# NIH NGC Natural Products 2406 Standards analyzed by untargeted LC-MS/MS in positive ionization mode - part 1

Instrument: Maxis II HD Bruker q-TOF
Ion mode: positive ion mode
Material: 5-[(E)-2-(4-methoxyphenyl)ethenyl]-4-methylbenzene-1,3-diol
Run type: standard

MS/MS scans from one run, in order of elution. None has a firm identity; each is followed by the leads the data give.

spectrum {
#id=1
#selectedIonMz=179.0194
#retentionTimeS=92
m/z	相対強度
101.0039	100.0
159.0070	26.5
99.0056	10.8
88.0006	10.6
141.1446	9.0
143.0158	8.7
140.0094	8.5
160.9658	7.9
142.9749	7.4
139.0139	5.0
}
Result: Tentative composition C4H12NaO2S2+.

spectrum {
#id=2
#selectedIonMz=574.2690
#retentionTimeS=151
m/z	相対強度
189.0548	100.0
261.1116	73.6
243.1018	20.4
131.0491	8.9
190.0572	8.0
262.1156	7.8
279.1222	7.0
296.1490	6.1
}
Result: Tentative composition C30H40NO10+.
Structure candidates for C30H36O10 [M+NH4]+, most likely first: COc1ccc(C=CC(=O)OC(Cc2c(OC)ccc3ccc(=O)oc23)C(C)(C)O)c(O)c1CC(O)C(C)(C)O (0.15); something else (0.85)

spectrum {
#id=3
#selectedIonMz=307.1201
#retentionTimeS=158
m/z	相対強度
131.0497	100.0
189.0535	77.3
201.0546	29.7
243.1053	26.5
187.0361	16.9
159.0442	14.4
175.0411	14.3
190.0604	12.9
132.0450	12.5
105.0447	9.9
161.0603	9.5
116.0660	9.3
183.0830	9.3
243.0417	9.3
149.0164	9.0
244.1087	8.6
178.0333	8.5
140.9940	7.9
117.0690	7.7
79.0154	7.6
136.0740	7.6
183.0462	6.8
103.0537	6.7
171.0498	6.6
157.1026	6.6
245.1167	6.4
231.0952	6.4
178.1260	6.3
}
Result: Losses from the precursor: CH2O2 + H2O to 243.1053. Likely formula C16H18O6 ([M+H]+, ion C16H19O6+). Likely class: Coumarins and derivatives.
Structure candidates for C16H18O6 [M+H]+, most likely first: COc1ccc2ccc(=O)oc2c1CC(OC=O)C(C)(C)O (0.40); something else (0.60)

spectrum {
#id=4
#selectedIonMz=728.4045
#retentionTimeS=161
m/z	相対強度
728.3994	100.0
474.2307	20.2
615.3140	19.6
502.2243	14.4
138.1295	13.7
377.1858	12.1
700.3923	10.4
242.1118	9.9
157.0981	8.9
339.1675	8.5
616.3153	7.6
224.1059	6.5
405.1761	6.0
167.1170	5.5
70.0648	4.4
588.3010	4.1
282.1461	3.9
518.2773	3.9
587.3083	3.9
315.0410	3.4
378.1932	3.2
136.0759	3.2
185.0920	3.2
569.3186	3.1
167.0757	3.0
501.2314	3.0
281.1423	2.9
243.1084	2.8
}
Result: Tentative composition C36H54N7O9+.
Structure candidates for C36H53N7O9 [M+H]+, most likely first: CC(C)CC1NC(=O)C(Cc2ccc(O)cc2)NC(=O)CNC(=O)C(CO)NC(=O)C2CCCN2C(=O)C2CCCN2C(=O)C(CC(C)C)NC1=O (0.34); something else (0.66)

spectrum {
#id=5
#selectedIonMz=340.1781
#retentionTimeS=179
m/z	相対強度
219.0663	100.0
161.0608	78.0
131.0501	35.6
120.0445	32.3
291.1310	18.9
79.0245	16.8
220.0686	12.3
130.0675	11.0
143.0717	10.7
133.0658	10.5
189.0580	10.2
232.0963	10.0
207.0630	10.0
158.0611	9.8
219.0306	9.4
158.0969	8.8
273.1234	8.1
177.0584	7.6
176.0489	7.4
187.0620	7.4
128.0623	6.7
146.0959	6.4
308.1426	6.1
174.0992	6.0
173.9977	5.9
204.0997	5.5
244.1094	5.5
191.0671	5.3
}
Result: Tentative composition C17H26NO6+.

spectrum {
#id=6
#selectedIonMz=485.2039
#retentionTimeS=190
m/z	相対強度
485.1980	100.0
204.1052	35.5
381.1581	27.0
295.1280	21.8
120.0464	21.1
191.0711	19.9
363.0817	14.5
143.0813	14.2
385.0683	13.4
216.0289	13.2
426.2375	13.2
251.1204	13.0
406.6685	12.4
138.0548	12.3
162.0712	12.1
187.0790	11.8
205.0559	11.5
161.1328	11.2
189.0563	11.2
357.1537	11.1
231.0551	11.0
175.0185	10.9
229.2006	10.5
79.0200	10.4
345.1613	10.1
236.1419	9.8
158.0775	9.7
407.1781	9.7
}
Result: Tentative composition C21H34NaO11+. A better scan would help confirm this.

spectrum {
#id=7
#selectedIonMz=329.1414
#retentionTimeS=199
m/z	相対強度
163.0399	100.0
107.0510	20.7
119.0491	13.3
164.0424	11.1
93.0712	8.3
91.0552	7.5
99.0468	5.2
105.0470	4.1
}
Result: Likely formula C19H20O5 ([M+H]+, ion C19H21O5+).
Structure candidates for C19H20O5 [M+H]+, most likely first: CC(=CCOc1ccc2ccc(=O)oc2c1)CC1CC(C)C(=O)O1 (0.44); CC(=CCOc1ccc2ccc(=O)oc2c1)C1CC(=O)C(C)(C)O1 (0.05); something else (0.51)

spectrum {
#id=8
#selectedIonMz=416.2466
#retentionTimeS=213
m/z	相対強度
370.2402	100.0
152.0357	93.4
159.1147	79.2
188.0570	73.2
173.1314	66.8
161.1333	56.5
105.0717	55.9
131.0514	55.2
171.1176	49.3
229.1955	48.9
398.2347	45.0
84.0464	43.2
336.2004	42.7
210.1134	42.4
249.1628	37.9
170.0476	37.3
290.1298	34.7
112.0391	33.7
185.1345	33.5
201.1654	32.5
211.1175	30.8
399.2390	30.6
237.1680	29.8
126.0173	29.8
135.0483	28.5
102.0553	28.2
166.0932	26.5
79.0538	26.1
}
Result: Losses from the precursor: H2O to 398.2347, CH2O2 to 370.2402. Tentative composition C24H34NO5+.

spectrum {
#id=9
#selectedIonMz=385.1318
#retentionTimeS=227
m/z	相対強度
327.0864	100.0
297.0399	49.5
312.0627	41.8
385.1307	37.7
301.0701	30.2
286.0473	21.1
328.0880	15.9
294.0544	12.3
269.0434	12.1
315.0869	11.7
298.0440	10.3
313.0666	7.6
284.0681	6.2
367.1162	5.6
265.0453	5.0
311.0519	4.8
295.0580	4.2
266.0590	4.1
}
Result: Tentatively COc1c2c(c(O)c3c(=O)c4c(OC)cccc4oc13)C1CCCC(C)(O2)O1 or a related isomer (C21H20O7, [M+H]+). Likely class: Benzopyrans.
Structure candidates for C21H20O7 [M+H]+, most likely first: COc1c2c(c(O)c3c(=O)c4c(OC)cccc4oc13)C1CCCC(C)(O2)O1 (0.20); something else (0.80)

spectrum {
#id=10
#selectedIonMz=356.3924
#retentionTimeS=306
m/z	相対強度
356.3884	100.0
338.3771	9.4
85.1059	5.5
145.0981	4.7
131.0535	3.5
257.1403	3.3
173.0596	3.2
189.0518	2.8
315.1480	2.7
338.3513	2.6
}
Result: Tentative composition C23H50NO+. A better scan would help confirm this.
